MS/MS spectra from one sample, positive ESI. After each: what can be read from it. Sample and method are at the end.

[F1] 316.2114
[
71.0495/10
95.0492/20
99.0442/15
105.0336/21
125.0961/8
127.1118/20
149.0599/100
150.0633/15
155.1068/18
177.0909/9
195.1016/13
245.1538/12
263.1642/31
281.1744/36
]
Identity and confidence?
Mass differences fit H2O + NH3 to 281.1744. Peaks explained: 281.1744 C16H25O4+, 149.0599 C9H9O2+. C16H30NO5+; most likely C16H26O5 as [M+NH4]+. No structure assigned. Observed at 2.7 min.

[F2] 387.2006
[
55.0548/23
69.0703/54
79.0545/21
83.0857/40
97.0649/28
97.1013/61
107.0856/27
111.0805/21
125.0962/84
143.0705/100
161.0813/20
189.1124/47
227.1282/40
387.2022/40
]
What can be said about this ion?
C19H31O8+; most likely C19H30O8 as [M+H]+. No structure assigned. Observed at 2.7 min.

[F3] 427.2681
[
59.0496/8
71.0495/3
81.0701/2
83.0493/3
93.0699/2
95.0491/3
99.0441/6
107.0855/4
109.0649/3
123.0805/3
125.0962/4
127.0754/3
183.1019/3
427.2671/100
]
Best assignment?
Low-mass fragments fit 107.0855 C8H11+, 93.0699 C7H9+, 81.0701 C6H9+, 59.0496 C3H7O+. Candidate ion formulas, none certain: C23H39O7+ 0.47. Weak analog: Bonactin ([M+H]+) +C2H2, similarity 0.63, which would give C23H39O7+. Observed at 2.7 min.

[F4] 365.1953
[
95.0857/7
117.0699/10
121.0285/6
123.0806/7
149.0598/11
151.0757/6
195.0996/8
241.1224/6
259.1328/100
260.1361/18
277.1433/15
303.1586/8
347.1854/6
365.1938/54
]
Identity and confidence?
Ion formula C20H29O6+; adduct and structure open. A better scan would help confirm this. Observed at 2.7 min.

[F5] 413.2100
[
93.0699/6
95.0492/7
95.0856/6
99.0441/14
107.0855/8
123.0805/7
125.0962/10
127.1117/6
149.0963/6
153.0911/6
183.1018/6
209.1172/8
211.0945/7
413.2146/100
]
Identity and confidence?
Low-mass fragments fit 107.0855 C8H11+, 95.0856 C7H11+, 93.0699 C7H9+. Candidate ion formulas, none certain: C28H29O3+ 0.40. Observed at 2.8 min.

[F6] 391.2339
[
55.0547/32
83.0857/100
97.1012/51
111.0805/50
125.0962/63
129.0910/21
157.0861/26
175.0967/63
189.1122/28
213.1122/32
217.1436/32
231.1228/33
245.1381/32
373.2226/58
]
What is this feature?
Mass differences fit H2O to 373.2226. Fragment formulas: 175.0967 C8H15O4+, 83.0857 C6H11+. Tentative composition C19H35O8+. Observed at 2.8 min.

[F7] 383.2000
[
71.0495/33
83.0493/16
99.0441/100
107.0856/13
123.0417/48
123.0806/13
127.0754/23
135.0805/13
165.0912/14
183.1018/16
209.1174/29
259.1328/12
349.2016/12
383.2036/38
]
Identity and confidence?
Low-mass fragments fit 107.0856 C8H11+. Observed at 2.8 min.

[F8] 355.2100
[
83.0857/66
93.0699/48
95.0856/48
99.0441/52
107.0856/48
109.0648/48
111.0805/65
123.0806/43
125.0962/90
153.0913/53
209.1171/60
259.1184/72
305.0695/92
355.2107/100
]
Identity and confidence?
Main product ions: 259.1184 C12H19O6+, 209.1171 C12H17O3+, 153.0913 C9H13O2+, 125.0962 C8H13O+, 111.0805 C7H11O+, 83.0857 C6H11+. Ion formula C19H31O6+; adduct and structure open. Observed at 2.8 min.

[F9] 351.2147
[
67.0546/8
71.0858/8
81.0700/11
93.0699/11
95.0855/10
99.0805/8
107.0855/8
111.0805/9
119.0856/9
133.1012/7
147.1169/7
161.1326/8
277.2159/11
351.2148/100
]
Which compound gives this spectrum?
Mass differences fit C2H2O3 to 277.2159. Ion formula C20H31O5+; adduct and structure open. A better scan would help confirm this. Observed at 2.8 min.

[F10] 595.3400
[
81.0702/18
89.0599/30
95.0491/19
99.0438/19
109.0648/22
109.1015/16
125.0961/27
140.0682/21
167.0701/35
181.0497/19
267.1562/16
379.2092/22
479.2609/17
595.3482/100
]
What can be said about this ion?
Low-mass fragments fit 109.1015 C8H13+, 89.0599 C4H9O2+, 81.0702 C6H9+. Often a marker: 89.0599 (polyethylene glycol unit); isomers are possible. Observed at 2.8 min.

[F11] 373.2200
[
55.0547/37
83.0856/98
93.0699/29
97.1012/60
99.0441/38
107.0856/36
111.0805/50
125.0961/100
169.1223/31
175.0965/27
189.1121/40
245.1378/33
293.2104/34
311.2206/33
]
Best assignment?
Peaks explained: 189.1121 C9H17O4+, 125.0961 C8H13O+, 111.0805 C7H11O+, 99.0441 C5H7O2+, 97.1012 C7H13+, 83.0856 C6H11+. C19H33O7+; most likely C19H32O7 as [M+H]+. No structure assigned. Observed at 2.8 min.

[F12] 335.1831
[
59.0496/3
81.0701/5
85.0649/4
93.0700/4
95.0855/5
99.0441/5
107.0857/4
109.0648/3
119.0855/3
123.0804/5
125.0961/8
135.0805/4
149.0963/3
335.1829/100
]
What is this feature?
Assigned ions: 125.0961 C8H13O+, 123.0804 C8H11O+, 95.0855 C7H11+. C17H28NaO5+; most likely C17H28O5 as [M+Na]+. No structure assigned. Observed at 2.8 min.

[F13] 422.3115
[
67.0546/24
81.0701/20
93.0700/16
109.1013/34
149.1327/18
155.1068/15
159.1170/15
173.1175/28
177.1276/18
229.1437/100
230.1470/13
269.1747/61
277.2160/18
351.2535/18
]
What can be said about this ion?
Probably MG 18:1;O3, C21H40O7, as [M+NH4]+. Observed at 2.8 min.

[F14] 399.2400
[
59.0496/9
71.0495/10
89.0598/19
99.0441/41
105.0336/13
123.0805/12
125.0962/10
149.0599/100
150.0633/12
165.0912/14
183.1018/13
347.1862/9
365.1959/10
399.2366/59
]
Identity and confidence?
Tentative composition C21H35O7+. Observed at 2.8 min.
Structure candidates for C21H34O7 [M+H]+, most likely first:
- CCCCOCCOCCOCCOCCOCCOC(=O)c1ccccc1 46%
- not listed 54%

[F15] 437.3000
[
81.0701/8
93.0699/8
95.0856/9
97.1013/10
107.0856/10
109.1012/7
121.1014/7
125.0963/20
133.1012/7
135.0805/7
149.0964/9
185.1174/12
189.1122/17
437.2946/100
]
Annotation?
Low-mass fragments fit 107.0856 C8H11+, 97.1013 C7H13+, 95.0856 C7H11+, 93.0699 C7H9+, 81.0701 C6H9+. Candidate ion formulas, none certain: C24H41N2O5+ 0.28. Observed at 2.8 min.

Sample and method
Sample origin: Homo sapiens
MS platform: Q Exactive
Material: oral cavity swab
Extract: ethanol-water (9:1)
Method: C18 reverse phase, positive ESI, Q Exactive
Time: day 2
Tags: SEED, untargeted metabolomics, fecal
